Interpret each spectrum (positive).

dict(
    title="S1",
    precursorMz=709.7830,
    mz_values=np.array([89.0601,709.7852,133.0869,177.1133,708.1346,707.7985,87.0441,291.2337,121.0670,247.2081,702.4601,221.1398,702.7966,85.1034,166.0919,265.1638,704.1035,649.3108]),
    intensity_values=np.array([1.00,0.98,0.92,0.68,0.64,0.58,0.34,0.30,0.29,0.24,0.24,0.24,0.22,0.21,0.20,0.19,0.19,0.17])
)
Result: Fragments with one fitting formula: 89.0601 C4H9O2+, 87.0441 C4H7O2+. Possible markers: 89.0601 (polyethylene glycol unit). tR 366 s.

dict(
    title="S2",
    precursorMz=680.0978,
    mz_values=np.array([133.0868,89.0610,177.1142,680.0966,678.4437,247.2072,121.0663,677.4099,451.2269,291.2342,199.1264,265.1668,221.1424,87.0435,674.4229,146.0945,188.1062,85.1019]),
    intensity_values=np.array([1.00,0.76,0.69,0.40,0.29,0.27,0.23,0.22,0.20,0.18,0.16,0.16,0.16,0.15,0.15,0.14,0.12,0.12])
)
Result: Fragments with one fitting formula: 87.0435 C4H7O2+, 85.1019 C6H13+. tR 366 s.

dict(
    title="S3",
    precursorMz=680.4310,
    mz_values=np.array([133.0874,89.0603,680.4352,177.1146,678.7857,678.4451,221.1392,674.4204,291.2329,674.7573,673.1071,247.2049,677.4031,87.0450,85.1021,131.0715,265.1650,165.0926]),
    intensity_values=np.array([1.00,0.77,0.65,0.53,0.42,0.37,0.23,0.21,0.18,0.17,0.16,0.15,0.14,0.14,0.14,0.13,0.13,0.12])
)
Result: Fragments with one fitting formula: 89.0603 C4H9O2+. Possible markers: 89.0603 (polyethylene glycol unit). tR 367 s.

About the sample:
Source: Homo sapiens
Instrument: maXis
Study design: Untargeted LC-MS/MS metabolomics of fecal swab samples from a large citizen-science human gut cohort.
Material: feces
Extract: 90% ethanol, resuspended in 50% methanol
Title: AmericanGut3K dataset
